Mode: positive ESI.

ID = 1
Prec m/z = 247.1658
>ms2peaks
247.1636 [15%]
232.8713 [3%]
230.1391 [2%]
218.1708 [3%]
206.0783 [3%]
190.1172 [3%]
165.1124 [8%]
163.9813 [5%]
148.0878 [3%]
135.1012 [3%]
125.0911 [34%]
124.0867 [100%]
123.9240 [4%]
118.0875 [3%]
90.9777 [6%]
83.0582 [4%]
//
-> Ion formula C12H19N6+; adduct and structure open. This scan alone may not settle the call. Estimated probability 0.97. It comes off at 664 s.

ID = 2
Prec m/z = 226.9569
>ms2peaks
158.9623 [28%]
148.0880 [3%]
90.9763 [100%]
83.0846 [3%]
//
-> Likely inorganic or metal-containing ion. This scan alone may not settle the call. Estimated probability 0.53. It comes off at 646 s.

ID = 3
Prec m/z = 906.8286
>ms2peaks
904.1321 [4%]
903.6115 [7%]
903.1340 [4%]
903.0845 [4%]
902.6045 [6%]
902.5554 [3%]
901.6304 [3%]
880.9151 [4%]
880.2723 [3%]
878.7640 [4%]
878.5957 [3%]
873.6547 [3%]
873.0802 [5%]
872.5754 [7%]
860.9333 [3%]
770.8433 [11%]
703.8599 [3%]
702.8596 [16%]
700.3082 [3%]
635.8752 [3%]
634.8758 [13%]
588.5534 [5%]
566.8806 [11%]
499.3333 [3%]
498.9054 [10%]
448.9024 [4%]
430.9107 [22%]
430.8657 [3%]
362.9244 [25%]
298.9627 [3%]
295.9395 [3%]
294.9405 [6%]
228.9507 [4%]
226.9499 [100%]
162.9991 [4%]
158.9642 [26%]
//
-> Reads as salt cluster ion (C13H13O26Na14+). This scan alone may not settle the call. Estimated probability 0.88. It comes off at 657 s.

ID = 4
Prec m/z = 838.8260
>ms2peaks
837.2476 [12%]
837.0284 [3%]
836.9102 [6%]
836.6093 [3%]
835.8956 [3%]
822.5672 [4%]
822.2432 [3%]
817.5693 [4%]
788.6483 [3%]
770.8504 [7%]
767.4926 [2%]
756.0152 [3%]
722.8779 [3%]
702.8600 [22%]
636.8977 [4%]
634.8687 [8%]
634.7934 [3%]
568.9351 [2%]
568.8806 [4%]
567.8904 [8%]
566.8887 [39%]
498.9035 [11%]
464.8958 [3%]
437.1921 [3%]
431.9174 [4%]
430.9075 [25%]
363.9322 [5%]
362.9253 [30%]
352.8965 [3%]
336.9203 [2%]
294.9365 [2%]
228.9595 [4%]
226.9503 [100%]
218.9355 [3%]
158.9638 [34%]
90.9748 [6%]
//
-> Reads as salt cluster ion (C9H8O17F12P2Na7+). This scan alone may not settle the call. Estimated probability 0.62. It comes off at 661 s.

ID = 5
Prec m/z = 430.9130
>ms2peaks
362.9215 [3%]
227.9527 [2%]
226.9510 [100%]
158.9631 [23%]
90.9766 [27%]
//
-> Likely inorganic or metal-containing ion. Estimated probability 0.80. It comes off at 663 s.

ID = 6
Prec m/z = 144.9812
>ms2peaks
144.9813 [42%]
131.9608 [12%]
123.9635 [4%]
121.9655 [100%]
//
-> Likely inorganic or metal-containing ion. Estimated probability 0.80. It comes off at 659 s.

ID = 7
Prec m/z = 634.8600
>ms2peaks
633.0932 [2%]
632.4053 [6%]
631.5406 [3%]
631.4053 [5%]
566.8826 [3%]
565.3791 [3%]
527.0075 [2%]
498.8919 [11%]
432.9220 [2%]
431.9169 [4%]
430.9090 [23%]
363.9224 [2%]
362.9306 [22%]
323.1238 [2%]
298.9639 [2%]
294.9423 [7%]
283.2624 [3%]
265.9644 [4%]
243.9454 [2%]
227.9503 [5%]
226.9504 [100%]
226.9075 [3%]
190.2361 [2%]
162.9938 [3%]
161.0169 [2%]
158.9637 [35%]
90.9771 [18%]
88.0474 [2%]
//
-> Likely inorganic or metal-containing ion. Estimated probability 0.80. It comes off at 651 s.

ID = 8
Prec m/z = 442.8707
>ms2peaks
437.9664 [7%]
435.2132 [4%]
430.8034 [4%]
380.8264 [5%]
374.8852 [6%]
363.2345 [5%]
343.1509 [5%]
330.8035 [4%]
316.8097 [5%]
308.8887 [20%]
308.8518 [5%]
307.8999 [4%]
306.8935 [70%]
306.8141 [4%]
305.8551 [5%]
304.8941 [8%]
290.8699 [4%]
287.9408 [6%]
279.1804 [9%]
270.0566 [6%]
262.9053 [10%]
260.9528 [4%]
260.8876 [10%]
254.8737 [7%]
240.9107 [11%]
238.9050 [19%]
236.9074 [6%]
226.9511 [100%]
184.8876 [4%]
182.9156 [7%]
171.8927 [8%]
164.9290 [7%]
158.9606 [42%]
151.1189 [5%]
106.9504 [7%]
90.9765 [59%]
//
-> Likely inorganic or metal-containing ion. Estimated probability 0.65. It comes off at 664 s.

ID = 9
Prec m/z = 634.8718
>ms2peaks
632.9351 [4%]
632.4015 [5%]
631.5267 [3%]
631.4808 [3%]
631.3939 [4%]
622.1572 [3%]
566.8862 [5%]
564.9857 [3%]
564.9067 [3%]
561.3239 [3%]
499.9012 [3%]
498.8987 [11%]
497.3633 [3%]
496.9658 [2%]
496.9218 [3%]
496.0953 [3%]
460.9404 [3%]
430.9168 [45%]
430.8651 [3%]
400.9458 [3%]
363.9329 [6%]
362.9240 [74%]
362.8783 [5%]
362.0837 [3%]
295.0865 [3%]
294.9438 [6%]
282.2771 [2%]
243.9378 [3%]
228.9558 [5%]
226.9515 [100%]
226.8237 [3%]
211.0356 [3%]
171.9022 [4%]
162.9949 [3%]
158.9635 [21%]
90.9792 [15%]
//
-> Likely inorganic or metal-containing ion. Estimated probability 0.80. It comes off at 641 s.

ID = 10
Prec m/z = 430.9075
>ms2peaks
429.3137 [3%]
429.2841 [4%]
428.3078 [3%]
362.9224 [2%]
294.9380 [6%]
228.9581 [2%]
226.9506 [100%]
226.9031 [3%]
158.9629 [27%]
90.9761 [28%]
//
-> Likely inorganic or metal-containing ion. Estimated probability 0.80. It comes off at 648 s.

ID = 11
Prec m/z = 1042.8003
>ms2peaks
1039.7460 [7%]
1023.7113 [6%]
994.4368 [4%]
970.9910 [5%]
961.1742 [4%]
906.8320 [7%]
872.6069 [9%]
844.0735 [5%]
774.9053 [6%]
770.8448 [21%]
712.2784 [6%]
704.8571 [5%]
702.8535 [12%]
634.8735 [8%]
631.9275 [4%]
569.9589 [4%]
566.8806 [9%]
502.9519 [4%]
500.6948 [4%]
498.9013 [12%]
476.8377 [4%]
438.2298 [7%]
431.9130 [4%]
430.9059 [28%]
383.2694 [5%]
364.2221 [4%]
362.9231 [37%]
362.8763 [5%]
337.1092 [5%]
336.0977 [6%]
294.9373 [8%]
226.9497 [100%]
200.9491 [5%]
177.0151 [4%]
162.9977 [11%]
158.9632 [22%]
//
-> Reads as salt cluster ion (C12H19O31P2Na14+). Estimated probability 0.92. It comes off at 645 s.

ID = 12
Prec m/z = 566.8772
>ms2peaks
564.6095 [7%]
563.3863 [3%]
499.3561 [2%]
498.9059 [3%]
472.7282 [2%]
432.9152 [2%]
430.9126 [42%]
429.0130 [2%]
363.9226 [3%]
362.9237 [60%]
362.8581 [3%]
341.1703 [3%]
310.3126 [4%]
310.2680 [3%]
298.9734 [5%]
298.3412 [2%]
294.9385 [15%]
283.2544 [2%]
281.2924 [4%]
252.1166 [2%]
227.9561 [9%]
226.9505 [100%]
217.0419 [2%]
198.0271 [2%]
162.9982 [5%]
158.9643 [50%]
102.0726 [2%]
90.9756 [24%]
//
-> Likely inorganic or metal-containing ion. Estimated probability 0.80. It comes off at 653 s.

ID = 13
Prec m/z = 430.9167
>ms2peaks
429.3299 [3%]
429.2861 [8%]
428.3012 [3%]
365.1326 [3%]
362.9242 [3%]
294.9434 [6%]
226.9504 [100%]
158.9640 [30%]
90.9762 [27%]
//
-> Likely inorganic or metal-containing ion. Estimated probability 0.80. It comes off at 640 s.

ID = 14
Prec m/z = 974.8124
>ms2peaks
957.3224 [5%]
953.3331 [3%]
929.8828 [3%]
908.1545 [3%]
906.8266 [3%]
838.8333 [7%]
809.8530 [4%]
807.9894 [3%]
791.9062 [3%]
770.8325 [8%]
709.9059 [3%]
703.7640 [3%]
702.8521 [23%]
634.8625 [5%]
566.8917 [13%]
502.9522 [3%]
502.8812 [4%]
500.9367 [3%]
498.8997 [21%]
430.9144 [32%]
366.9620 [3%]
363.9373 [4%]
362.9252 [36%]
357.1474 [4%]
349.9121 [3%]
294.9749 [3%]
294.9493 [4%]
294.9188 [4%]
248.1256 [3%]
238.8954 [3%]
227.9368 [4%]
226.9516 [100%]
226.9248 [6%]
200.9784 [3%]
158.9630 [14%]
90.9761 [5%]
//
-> Best ion formula, uncertain: C63H108NO6+. This scan alone may not settle the call. Much of the strong signal is not assigned to this ion. It comes off at 657 s.

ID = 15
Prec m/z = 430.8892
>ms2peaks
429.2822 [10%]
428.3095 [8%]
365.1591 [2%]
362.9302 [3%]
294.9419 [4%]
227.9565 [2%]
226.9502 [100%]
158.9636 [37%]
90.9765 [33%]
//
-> Reads as salt cluster ion (C3H5N2O13Na5K+). Estimated probability 0.90. It comes off at 649 s.

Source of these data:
Instrument: maXis
Run type: blank
Data set: Danone fermentation study
Keywords: fecal, fermentation, fermented foods
Repository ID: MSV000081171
